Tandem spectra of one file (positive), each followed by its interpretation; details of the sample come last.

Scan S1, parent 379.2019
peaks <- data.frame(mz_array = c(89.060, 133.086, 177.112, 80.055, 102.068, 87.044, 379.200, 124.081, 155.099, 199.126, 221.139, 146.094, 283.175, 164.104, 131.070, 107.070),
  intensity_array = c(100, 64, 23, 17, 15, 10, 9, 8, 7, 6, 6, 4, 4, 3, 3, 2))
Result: Best ion formula, uncertain: C23H27N2O3+. (p = 0.62). Eluted at 298 s.
Fragment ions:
- 87.044 = C4H7O2+
- 379.200 = C23H27N2O3+ precursor

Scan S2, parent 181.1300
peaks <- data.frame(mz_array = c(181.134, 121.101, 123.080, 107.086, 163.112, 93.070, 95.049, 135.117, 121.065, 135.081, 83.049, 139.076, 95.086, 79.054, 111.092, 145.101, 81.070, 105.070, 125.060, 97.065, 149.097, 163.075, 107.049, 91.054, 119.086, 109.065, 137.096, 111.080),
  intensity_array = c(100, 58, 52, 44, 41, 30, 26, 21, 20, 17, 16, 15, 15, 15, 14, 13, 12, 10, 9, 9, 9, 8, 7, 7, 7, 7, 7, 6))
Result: No formula scored well. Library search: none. Eluted at 348 s.

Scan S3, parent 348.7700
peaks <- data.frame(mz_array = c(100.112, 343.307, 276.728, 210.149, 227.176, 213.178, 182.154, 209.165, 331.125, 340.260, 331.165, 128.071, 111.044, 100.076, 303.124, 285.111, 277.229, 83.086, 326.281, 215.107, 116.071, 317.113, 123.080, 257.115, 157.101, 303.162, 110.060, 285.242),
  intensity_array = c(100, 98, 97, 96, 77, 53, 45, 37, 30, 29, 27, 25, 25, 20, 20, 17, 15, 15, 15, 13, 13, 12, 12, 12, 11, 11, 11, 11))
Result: Fragments with one fitting formula: 128.071 C6H10NO2+, 123.080 C8H11O+, 116.071 C5H10NO2+, 111.044 C6H7O2+, 110.060 C6H8NO+, 100.112 C6H14N+, 100.076 C5H10NO+, 83.086 C6H11+. No formula scored well. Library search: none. Eluted at 263 s.

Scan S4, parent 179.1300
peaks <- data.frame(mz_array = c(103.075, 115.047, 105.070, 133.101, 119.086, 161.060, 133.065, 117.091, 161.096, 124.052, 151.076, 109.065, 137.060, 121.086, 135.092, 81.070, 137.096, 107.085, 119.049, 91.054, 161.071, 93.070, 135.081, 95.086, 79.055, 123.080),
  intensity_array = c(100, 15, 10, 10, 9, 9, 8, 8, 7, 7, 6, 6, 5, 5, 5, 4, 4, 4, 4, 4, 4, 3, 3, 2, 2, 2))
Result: Fragments with one fitting formula: 133.101 C10H13+, 119.086 C9H11+, 109.065 C7H9O+, 105.070 C8H9+. No formula scored well. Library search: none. Eluted at 154 s.

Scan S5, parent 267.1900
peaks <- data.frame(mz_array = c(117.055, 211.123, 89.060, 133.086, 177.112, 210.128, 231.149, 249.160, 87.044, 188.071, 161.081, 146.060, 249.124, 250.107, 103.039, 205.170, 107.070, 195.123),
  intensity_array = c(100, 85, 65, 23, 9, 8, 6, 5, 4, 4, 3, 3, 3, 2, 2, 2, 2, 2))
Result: Fragments with one fitting formula: 133.086 C6H13O3+, 89.060 C4H9O2+. Often a marker: 133.086 (polyethylene glycol unit), 89.060 (polyethylene glycol unit); isomers are possible. No formula scored well. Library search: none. Eluted at 202 s.

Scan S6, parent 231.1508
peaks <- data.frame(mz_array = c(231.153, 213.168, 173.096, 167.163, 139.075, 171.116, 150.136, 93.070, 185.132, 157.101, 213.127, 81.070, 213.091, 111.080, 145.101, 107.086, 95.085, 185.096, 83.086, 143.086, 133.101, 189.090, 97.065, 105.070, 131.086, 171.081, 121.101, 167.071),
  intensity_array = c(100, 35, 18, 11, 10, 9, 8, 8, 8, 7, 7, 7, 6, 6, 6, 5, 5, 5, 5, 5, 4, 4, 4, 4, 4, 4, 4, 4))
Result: Fragments with one fitting formula: 157.101 C12H13+, 145.101 C11H13+, 143.086 C11H11+, 133.101 C10H13+, 131.086 C10H11+, 121.101 C9H13+, 111.080 C7H11O+, 107.086 C8H11+, 105.070 C8H9+, 97.065 C6H9O+, 95.085 C7H11+, 93.070 C7H9+, 83.086 C6H11+, 81.070 C6H9+. No formula scored well. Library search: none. Eluted at 394 s.

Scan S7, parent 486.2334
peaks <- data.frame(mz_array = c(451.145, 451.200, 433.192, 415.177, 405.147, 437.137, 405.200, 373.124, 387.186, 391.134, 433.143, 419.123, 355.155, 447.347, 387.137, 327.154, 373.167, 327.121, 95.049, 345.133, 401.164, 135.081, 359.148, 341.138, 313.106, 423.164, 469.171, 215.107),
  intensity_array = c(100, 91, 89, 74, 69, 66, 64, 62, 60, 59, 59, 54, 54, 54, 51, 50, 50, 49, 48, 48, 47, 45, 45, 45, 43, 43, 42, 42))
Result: Best ion formula, uncertain: C23H36NO10+. Eluted at 345 s.

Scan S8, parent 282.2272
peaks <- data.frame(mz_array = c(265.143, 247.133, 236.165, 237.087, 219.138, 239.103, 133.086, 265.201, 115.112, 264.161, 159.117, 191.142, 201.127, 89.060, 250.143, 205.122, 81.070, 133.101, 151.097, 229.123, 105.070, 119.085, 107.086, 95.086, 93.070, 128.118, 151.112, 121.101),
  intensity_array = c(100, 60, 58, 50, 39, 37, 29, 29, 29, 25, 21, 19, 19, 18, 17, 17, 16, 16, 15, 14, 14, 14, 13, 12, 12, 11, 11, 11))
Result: Mass differences fit NH3 to 265.201. Fragments with one fitting formula: 151.097 C6H15O4+, 128.118 C6H14N3+, 81.070 C6H9+. No formula scored well. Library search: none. Eluted at 390 s.

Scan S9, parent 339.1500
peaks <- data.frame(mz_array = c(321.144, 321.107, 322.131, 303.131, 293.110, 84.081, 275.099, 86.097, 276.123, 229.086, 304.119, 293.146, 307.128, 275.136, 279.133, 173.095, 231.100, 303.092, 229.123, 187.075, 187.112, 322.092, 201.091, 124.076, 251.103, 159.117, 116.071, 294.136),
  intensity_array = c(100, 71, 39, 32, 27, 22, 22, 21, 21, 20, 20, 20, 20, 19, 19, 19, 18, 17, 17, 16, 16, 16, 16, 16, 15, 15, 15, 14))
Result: Reads as calcium adduct ion (CaC11H29N3O4S+). (p = 0.52). Eluted at 170 s.

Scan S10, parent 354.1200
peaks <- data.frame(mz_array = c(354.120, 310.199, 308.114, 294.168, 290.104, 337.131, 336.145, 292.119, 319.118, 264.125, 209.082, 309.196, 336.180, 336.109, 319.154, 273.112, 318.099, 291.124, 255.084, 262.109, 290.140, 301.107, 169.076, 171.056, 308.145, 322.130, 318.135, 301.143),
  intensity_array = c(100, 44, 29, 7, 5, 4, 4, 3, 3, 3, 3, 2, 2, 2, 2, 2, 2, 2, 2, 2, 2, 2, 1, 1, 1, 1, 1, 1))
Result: Mass differences fit CH2O2 to 308.114, CH2O2 + H2O to 290.104. No formula scored well. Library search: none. Eluted at 243 s.

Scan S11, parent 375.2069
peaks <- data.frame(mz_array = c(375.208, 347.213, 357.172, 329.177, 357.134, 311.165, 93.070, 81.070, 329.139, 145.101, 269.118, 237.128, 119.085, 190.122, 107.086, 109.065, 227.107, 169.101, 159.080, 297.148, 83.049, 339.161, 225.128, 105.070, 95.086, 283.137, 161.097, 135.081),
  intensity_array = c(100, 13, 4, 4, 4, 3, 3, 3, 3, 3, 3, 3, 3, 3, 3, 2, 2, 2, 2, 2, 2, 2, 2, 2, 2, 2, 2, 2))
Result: Best ion formula, uncertain: C24H27N2O2+. (p = 0.58). Eluted at 358 s.
Fragment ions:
- 81.070 = C6H9+
- 83.049 = C5H7O+
- 93.070 = C7H9+
- 95.086 = C7H11+
- 105.070 = C8H9+
- 107.086 = C8H11+
- 109.065 = C7H9O+
- 119.085 = C9H11+
- 135.081 = C9H11O+
- 145.101 = C11H13+
- 159.080 = C11H11O+
- 161.097 = C11H13O+
- 169.101 = C13H13+
- 190.122 = C12H16NO+
- 225.128 = C16H17O+
- 227.107 = C15H15O2+
- 237.128 = C17H17O+
- 283.137 = C21H17N+•
- 329.177 = C23H23NO+•
- 339.161 = C24H21NO+•
- 347.213 = C23H27N2O+ loss of CO
- 357.172 = C24H23NO2+•
- 375.208 = C24H27N2O2+ precursor

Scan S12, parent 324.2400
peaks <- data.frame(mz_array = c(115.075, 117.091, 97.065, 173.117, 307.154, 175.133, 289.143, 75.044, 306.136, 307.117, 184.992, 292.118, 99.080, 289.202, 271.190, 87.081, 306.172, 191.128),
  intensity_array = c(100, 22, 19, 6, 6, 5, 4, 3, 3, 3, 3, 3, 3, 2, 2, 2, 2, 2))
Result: Fragments with one fitting formula: 117.091 C6H13O2+, 115.075 C6H11O2+, 97.065 C6H9O+. No formula scored well. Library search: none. Eluted at 331 s.

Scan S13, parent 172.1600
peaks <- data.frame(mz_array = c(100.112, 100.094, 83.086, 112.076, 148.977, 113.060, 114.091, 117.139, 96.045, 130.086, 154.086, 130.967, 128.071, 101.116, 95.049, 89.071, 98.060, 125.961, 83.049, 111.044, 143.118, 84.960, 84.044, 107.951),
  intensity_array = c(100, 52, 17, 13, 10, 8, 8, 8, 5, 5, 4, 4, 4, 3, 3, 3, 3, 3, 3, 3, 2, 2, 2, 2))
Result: No formula scored well. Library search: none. Eluted at 116 s.

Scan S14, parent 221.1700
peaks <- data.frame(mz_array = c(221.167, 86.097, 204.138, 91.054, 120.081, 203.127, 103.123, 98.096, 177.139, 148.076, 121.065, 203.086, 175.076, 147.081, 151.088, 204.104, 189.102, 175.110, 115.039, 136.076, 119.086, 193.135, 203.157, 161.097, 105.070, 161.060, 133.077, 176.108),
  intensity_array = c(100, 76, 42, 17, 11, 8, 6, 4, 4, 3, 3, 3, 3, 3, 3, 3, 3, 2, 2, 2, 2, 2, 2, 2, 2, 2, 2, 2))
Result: Fragments with one fitting formula: 103.123 C5H15N2+, 86.097 C5H12N+. Often a marker: 86.097 (leucine or isoleucine immonium); isomers are possible. No formula scored well. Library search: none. Eluted at 194 s.

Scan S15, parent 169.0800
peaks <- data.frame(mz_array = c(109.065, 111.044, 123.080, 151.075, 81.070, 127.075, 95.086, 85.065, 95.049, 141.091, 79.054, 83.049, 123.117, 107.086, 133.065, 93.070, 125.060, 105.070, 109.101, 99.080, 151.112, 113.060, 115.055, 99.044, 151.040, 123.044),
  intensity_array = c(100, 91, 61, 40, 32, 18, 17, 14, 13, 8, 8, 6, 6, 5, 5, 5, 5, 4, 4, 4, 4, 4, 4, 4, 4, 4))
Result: Fragments with one fitting formula: 107.086 C8H11+, 95.086 C7H11+, 81.070 C6H9+, 79.054 C6H7+. No formula scored well. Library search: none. Eluted at 230 s.

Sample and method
Source given for the study: environmental samples
Acquired on: Q Exactive
Extract: solid-phase extraction (PPL)
Setting: coral reef, Moorea
Material: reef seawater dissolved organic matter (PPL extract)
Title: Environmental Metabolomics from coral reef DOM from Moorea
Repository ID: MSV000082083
